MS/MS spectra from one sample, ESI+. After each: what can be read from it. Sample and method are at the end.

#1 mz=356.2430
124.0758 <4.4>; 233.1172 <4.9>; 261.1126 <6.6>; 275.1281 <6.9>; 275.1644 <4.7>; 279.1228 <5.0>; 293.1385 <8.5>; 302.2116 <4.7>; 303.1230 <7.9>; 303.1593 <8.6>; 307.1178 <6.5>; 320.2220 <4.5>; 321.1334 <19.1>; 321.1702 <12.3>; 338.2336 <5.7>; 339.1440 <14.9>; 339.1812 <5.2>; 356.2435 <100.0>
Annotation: Ion formula probably C19H34NO5+. The call may need more than this one scan. Observed at 5.6 min.

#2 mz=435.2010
95.0860 <18.8> C7H11+; 107.0859 <21.3> C8H11+; 109.0653 <26.4> C7H9O+; 119.0857 <21.0> C9H11+; 123.0806 <22.1>; 135.0805 <25.5>; 139.0756 <18.6> C8H11O2+; 149.0962 <20.2>; 161.0963 <20.5>; 173.0961 <20.8>; 187.1120 <19.6>; 339.1589 <21.8> C21H23O4+ loss of C2H8O4; 357.1701 <19.7> C21H25O5+ loss of C2H6O3; 371.1853 <21.5> C22H27O5+ loss of CH2O2 + H2O; 399.1776 <19.7>; 403.1771 <21.0>; 417.1897 <35.3>; 435.1995 <100.0> precursor
Annotation: The ion is C23H31O8+. Estimated probability 1.00. Observed at 6.8 min.

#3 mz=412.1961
299.1643 <42.8> C19H23O3+ loss of CH7NO5; 303.1591 <37.4> C18H23O4+ loss of C2H7NO4; 317.1384 <46.9> C18H21O5+ loss of C2H9NO3; 317.1749 <43.7> C19H25O4+ loss of CH5NO4; 327.1595 <33.2>; 331.1537 <39.8> C19H23O5+ loss of CH7NO3; 331.1906 <38.5>; 335.1492 <33.1> C18H23O6+ loss of C2H7NO2; 345.1328 <39.8> C19H21O6+ loss of CH9NO2; 345.1702 <51.5>; 349.1646 <51.6> C19H25O6+ loss of CH5NO2; 359.1475 <35.7>; 359.1857 <57.8>; 363.1433 <73.3> C19H23O7+ loss of CH7NO; 363.1814 <47.0>; 377.1583 <100.0>; 377.1967 <83.0>; 395.1698 <70.9> C20H27O8+ loss of NH3
Annotation: Ion C20H30NO8+, likely [M+NH4]+ of C20H26O8; structure open. Estimated probability 0.98. Observed at 7.1 min.

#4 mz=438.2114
109.0651 <30.8> C7H9O+; 135.0805 <29.3>; 297.1485 <33.2> C19H21O3+ loss of C3H11NO5; 315.1589 <30.7> C19H23O4+ loss of C3H9NO4; 325.1434 <36.5> C20H21O4+ loss of C2H11NO4; 329.1752 <31.8> C20H25O4+ loss of C2H7NO4; 343.1539 <45.6> C20H23O5+ loss of C2H9NO3; 357.1692 <46.4> C21H25O5+ loss of CH7NO3; 357.2064 <39.2>; 361.1642 <33.7> C20H25O6+ loss of C2H7NO2; 371.1483 <36.7> C21H23O6+ loss of CH9NO2; 375.1800 <51.9> C21H27O6+ loss of CH5NO2; 385.1627 <39.6>; 385.2019 <50.0>; 389.1592 <54.3> C21H25O7+ loss of CH7NO; 403.1742 <100.0>; 403.2130 <73.0>; 421.1833 <79.7>
Annotation: Ion C22H32NO8+, likely [M+NH4]+ of C22H28O8; structure open. Estimated probability 0.95. Observed at 7.2 min.

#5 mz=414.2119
107.0858 <36.5> C8H11+; 109.0652 <34.9> C7H9O+; 135.0806 <33.9>; 165.0911 <35.4> C10H13O2+; 287.1279 <33.8> C17H19O4+ loss of C3H13NO4; 301.1432 <47.5> C18H21O4+ loss of C2H11NO4; 305.1383 <33.7> C17H21O5+ loss of C3H11NO3; 319.1538 <52.0> C18H23O5+ loss of C2H9NO3; 333.1693 <51.7> C19H25O5+ loss of CH7NO3; 347.1486 <66.7> C19H23O6+ loss of CH9NO2; 347.1858 <39.9>; 351.1802 <40.8> C19H27O6+ loss of CH5NO2; 361.1634 <44.3>; 361.2015 <49.9>; 365.1592 <92.3> C19H25O7+ loss of CH7NO; 379.1740 <100.0>; 379.2133 <42.8>; 397.1870 <35.1> C20H29O8+ loss of NH3
Annotation: Ion C20H32NO8+, likely [M+NH4]+ of C20H28O8; structure open. Estimated probability 0.95. Observed at 7.3 min.

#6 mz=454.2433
119.0858 <36.0> C9H11+; 121.1017 <36.9>; 123.0805 <36.6>; 135.0806 <42.8>; 161.0962 <37.7>; 313.1802 <37.3> C20H25O3+ loss of C3H11NO5; 327.1596 <35.5> C20H23O4+ loss of C3H13NO4; 341.1753 <47.6> C21H25O4+ loss of C2H11NO4; 359.1857 <54.5> C21H27O5+ loss of C2H9NO3; 373.1642 <37.8> C21H25O6+ loss of C2H11NO2; 373.2015 <49.1> C22H29O5+ loss of CH7NO3; 387.1814 <60.9> C22H27O6+ loss of CH9NO2; 401.1944 <59.2>; 405.1533 <50.3>; 405.1925 <50.0> C22H29O7+ loss of CH7NO; 419.1652 <42.1>; 419.2116 <100.0>; 437.1699 <44.7>
Annotation: Ion C23H36NO8+, likely [M+NH4]+ of C23H32O8; structure open. Likely class: Prenol lipids. Estimated probability 0.90. Observed at 7.6 min.

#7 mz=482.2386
81.0705 <47.9> C6H9+; 93.0703 <50.9> C7H9+; 95.0860 <57.6> C7H11+; 107.0858 <56.1> C8H11+; 109.0651 <50.2> C7H9O+; 119.0857 <51.9> C9H11+; 121.1014 <58.3>; 123.0807 <54.1>; 125.0600 <50.0> C7H9O2+; 133.1013 <53.1>; 135.0805 <56.2>; 161.0961 <48.7>; 387.1798 <47.5> C22H27O6+ loss of C2H9NO3; 401.1940 <49.9>; 415.1679 <52.0>; 429.2384 <47.9>; 433.1857 <83.5> C23H29O8+ loss of CH7NO; 447.1971 <100.0>
Annotation: Ion C24H36NO9+, likely [M+NH4]+ of C24H32O9; structure open. This scan alone may not settle the call. Estimated probability 0.90. Observed at 7.6 min.

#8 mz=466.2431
93.0705 <33.2> C7H9+; 107.0859 <33.5> C8H11+; 109.0650 <36.1> C7H9O+; 119.0857 <42.6> C9H11+; 121.1013 <40.7>; 123.0807 <34.2>; 135.0804 <40.5>; 159.1170 <34.2>; 161.0961 <34.6>; 353.1747 <34.4> C22H25O4+ loss of C2H11NO4; 371.1861 <43.2> C22H27O5+ loss of C2H9NO3; 385.2001 <40.6>; 399.1794 <44.7>; 403.2149 <33.1>; 413.1908 <43.7>; 417.1943 <55.8>; 431.2038 <100.0>; 449.2223 <48.2>
Annotation: Ion C24H36NO8+, likely [M+NH4]+ of C24H32O8; structure open. Estimated probability 0.92. Observed at 8.0 min.

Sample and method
Source given for the study: environmental samples
MS platform: Q Exactive
Preparation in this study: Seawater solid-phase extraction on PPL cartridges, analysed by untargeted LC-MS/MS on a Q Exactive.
Material: coastal sea water DOM
Extract: PPL solid-phase extraction
Study: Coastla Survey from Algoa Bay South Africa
